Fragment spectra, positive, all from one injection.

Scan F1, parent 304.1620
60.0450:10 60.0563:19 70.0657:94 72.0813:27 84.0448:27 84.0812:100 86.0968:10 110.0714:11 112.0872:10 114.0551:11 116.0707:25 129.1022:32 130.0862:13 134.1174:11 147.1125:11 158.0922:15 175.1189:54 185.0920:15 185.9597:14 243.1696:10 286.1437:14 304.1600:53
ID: Precursor loses C5H7NO3 to 175.1189. Fragments with one fitting formula: 158.0922 C6H12N3O2+, 147.1125 C6H15N2O2+, 134.1174 C6H16NO2+, 116.0707 C5H10NO2+, 114.0551 C5H8NO2+, 112.0872 C5H10N3+, 110.0714 C5H8N3+, 86.0968 C5H12N+, 84.0812 C5H10N+, 84.0448 C4H6NO+, 72.0813 C4H10N+, 70.0657 C4H8N+, 60.0450 C2H6NO+. Possible markers: 84.0812 (lysine or pipecolate immonium), 84.0448 (glutamate or glutamine fragment), 70.0657 (proline immonium). Tentative formulas, best first: C11H22N5O5+ 0.31. Eluted at 22 s.

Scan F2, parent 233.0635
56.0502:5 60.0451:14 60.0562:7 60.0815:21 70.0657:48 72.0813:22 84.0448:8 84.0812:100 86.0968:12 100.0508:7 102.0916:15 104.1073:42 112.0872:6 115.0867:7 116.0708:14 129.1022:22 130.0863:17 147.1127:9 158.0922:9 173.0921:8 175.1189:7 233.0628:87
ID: Fragments with one fitting formula: 84.0448 C4H6NO+, 70.0657 C4H8N+, 60.0451 C2H6NO+, 56.0502 C3H6N+. Possible markers: 70.0657 (proline immonium). Eluted at 19 s.

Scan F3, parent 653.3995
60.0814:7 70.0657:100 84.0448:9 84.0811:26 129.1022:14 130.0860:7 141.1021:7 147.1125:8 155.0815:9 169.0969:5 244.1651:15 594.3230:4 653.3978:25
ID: Fragments with one fitting formula: 147.1125 C6H15N2O2+, 84.0811 C5H10N+, 84.0448 C4H6NO+, 70.0657 C4H8N+, 60.0814 C3H10N+. Possible markers: 84.0811 (lysine or pipecolate immonium), 70.0657 (proline immonium). Eluted at 40 s.

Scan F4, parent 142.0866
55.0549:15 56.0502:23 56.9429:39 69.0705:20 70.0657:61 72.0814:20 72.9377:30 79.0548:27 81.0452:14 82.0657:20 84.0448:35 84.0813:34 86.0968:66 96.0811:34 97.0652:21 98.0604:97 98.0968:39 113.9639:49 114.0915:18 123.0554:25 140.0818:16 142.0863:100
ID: Tentative composition C7H12NO2+. Eluted at 30 s.
Annotated peaks: 142.0863 C7H12NO2+ precursor | 114.0915 C6H12NO+ (CO lost) | 98.0968 C6H12N+ (CO2 lost) | 98.0604 C5H8NO+ (C2H4O lost) | 97.0652 C6H9O+ (CH3NO lost) | 96.0811 C6H10N+ (CH2O2 lost) | 86.0968 C5H12N+ (C2O2 lost) | 84.0813 C5H10N+ (C2H2O2 lost) | 84.0448 C4H6NO+ (C3H6O lost) | 82.0657 C5H8N+ (C2H4O2 lost) | 79.0548 C6H7+ (CH5NO2 lost) | 72.0814 C4H10N+ (C3H2O2 lost) | 70.0657 C4H8N+ (C3H4O2 lost) | 69.0705 C5H9+ (C2H3NO2 lost) | 56.0502 C3H6N+ (C4H6O2 lost) | 55.0549 C4H7+ (C3H5NO2 lost)

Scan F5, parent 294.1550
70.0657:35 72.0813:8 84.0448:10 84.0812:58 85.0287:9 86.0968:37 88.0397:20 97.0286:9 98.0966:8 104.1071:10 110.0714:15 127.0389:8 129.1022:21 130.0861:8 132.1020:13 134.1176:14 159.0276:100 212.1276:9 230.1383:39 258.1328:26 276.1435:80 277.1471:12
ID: Likely formula C12H23NO7 ([M+H]+, ion C12H24NO7+). Eluted at 23 s.
Annotated peaks: 276.1435 C12H22NO6+ (H2O lost) | 258.1328 C12H20NO5+ (2 H2O lost) | 230.1383 C11H20NO4+ (CH2O2 + H2O lost) | 212.1276 C11H18NO3+ (CH6O4 lost) | 134.1176 C6H16NO2+ | 132.1020 C6H14NO2+ | 130.0861 C6H12NO2+ | 127.0389 C6H7O3+ | 104.1071 C5H14NO+ | 98.0966 C6H12N+ | 97.0286 C5H5O2+ | 88.0397 C3H6NO2+ | 86.0968 C5H12N+ | 85.0287 C4H5O2+ | 84.0812 C5H10N+ | 84.0448 C4H6NO+ | 72.0813 C4H10N+ | 70.0657 C4H8N+

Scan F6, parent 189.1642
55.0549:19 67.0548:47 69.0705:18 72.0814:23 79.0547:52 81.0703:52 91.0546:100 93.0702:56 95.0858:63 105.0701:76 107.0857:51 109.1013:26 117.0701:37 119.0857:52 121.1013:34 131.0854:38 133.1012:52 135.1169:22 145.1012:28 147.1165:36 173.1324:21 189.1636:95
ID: Possibly a dimer of the ion at 95.0858. Precursor loses C3H6 to 147.1165, C4H8 to 133.1012, C5H8 to 121.1013. Fragments with one fitting formula: 173.1324 C13H17+, 147.1165 C11H15+, 145.1012 C11H13+, 135.1169 C10H15+, 133.1012 C10H13+, 131.0854 C10H11+, 121.1013 C9H13+, 119.0857 C9H11+, 117.0701 C9H9+, 109.1013 C8H13+, 107.0857 C8H11+, 105.0701 C8H9+, 95.0858 C7H11+, 93.0702 C7H9+, 91.0546 C7H7+, 81.0703 C6H9+, 79.0547 C6H7+, 69.0705 C5H9+, 67.0548 C5H7+, 55.0549 C4H7+. Possible markers: 91.0546 (benzyl or tropylium). Eluted at 8 s.

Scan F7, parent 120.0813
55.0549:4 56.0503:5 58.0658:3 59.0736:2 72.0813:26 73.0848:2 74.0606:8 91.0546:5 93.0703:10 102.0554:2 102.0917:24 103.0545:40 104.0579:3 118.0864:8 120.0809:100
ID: The ion is C8H10N+. Eluted at 28 s.

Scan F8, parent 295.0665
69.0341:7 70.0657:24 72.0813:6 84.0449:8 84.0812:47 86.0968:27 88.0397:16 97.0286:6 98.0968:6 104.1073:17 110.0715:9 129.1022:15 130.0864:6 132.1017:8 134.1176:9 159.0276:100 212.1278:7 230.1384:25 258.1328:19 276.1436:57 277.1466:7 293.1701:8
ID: Fragments with one fitting formula: 110.0715 C5H8N3+, 88.0397 C3H6NO2+, 86.0968 C5H12N+, 84.0812 C5H10N+, 84.0449 C4H6NO+, 72.0813 C4H10N+, 70.0657 C4H8N+, 69.0341 C4H5O+. Possible markers: 86.0968 (leucine or isoleucine immonium), 84.0812 (lysine or pipecolate immonium), 70.0657 (proline immonium). Eluted at 23 s.

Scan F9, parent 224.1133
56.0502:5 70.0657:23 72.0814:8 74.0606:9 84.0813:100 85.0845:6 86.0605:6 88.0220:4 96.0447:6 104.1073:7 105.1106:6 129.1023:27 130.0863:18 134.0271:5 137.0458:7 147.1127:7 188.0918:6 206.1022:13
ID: Likely formula C8H17NO6 ([M+H]+, ion C8H18NO6+). Eluted at 21 s.
Annotated peaks: 206.1022 C8H16NO5+ (H2O lost) | 188.0918 C8H14NO4+ (2 H2O lost) | 130.0863 C6H12NO2+ (C2H6O4 lost) | 104.1073 C5H14NO+ | 96.0447 C5H6NO+ | 86.0605 C4H8NO+ | 84.0813 C5H10N+ | 74.0606 C3H8NO+ | 72.0814 C4H10N+ | 70.0657 C4H8N+ | 56.0502 C3H6N+

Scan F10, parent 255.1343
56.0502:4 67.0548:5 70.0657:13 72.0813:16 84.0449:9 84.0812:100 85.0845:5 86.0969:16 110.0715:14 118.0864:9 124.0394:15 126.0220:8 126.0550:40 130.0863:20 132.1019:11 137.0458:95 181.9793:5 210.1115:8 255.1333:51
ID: Tentative composition C12H19N2O4+. This ion alone may not settle the call. Eluted at 22 s.
Annotated peaks: 255.1333 C12H19N2O4+ precursor | 132.1019 C6H14NO2+ | 130.0863 C6H12NO2+ | 126.0550 C6H8NO2+ | 124.0394 C6H6NO2+ | 118.0864 C5H12NO2+ | 86.0969 C5H12N+ | 84.0812 C5H10N+ | 84.0449 C4H6NO+ | 72.0813 C4H10N+ | 70.0657 C4H8N+ | 67.0548 C5H7+ | 56.0502 C3H6N+

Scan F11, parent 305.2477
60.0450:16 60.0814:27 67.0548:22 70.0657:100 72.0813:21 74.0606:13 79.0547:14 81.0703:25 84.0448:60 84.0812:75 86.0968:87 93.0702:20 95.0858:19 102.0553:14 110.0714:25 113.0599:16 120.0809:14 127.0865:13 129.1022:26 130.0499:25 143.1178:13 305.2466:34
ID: Fragments with one fitting formula: 102.0553 C4H8NO2+, 95.0858 C7H11+, 93.0702 C7H9+, 86.0968 C5H12N+, 84.0812 C5H10N+, 84.0448 C4H6NO+, 81.0703 C6H9+, 79.0547 C6H7+, 74.0606 C3H8NO+, 72.0813 C4H10N+, 70.0657 C4H8N+, 67.0548 C5H7+, 60.0814 C3H10N+, 60.0450 C2H6NO+. Possible markers: 86.0968 (leucine or isoleucine immonium), 84.0812 (lysine or pipecolate immonium), 84.0448 (glutamate or glutamine fragment). Eluted at 39 s.

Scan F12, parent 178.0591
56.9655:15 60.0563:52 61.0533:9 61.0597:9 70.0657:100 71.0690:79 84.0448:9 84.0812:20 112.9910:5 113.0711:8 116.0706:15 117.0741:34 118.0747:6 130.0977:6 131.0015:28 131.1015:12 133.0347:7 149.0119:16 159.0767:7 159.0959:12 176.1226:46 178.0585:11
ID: The ion is C6H9N3NaO2+. This ion alone may not settle the call. Some main peaks are unassigned, so the spectrum may be mixed. Eluted at 19 s.

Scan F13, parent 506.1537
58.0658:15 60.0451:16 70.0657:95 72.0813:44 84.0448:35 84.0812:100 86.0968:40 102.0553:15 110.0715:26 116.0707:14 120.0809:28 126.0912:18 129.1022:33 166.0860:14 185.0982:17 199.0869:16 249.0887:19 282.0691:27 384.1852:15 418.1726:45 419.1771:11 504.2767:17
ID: Fragments with one fitting formula: 120.0809 C8H10N+, 116.0707 C5H10NO2+, 110.0715 C5H8N3+, 102.0553 C4H8NO2+, 86.0968 C5H12N+, 84.0812 C5H10N+, 84.0448 C4H6NO+, 72.0813 C4H10N+, 70.0657 C4H8N+, 60.0451 C2H6NO+, 58.0658 C3H8N+. Possible markers: 120.0809 (phenylalanine immonium), 110.0715 (histidine immonium), 86.0968 (leucine or isoleucine immonium). Eluted at 34 s.

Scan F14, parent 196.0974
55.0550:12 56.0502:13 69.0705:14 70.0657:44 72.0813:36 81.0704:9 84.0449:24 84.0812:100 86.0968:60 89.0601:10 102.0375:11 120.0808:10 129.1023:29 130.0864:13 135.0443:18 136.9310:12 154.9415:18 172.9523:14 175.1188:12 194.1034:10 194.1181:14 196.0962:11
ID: Tentative composition C10H14NO3+. May be an in-source fragment. Eluted at 35 s.
Annotated peaks: 196.0962 C10H14NO3+ precursor | 135.0443 C8H7O2+ (C2H7NO lost) | 130.0864 C6H12NO2+ (C4H2O lost) | 120.0808 C8H10N+ (C2H4O3 lost) | 89.0601 C4H9O2+ | 84.0812 C5H10N+ | 84.0449 C4H6NO+ | 81.0704 C6H9+ | 72.0813 C4H10N+ | 70.0657 C4H8N+ | 69.0705 C5H9+ | 56.0502 C3H6N+ | 55.0550 C4H7+

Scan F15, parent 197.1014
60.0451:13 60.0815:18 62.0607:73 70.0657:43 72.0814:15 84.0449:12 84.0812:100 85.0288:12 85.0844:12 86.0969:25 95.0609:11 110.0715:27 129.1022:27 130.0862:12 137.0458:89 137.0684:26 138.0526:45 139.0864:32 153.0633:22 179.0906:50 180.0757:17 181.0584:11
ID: Likely formula C6H14N4O2 ([M+Na]+, ion C6H14N4NaO2+). Eluted at 20 s.
Chance of each structure for C6H14N4O2 [M+Na]+: Arginine, NC(N)=NCCCC(N)C(=O)O, p=0.33 | something else, p=0.67
Annotated peaks: 180.0757 C6H11N3NaO2+ (NH3 lost) | 179.0906 C6H12N4NaO+ (H2O lost) | 153.0633 C5H10N2NaO2+ (CH4N2 lost) | 138.0526 C5H9NNaO2+ (CH5N3 lost) | 137.0684 C5H10N2NaO+ (CH4N2O lost) | 129.1022 C6H13N2O+ (HN2NaO lost) | 110.0715 C5H8N3+ (CH6NNaO2 lost) | 95.0609 C5H7N2+ | 86.0969 C5H12N+ | 85.0288 C4H5O2+ | 84.0812 C5H10N+ | 84.0449 C4H6NO+ | 72.0814 C4H10N+ | 70.0657 C4H8N+ | 62.0607 C2H8NO+ | 60.0815 C3H10N+ | 60.0451 C2H6NO+

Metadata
Species: Mus musculus
Acquired on: Q Exactive Plus
Study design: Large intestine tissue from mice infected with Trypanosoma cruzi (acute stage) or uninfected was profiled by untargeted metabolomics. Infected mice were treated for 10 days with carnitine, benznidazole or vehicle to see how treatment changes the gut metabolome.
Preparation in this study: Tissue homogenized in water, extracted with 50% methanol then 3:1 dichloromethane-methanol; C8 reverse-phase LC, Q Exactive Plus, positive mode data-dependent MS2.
Time: 10 days of treatment
Health: uninfected
Material: large intestine tissue
Treatment: none (uninfected)
Intestine segment position: A
Study: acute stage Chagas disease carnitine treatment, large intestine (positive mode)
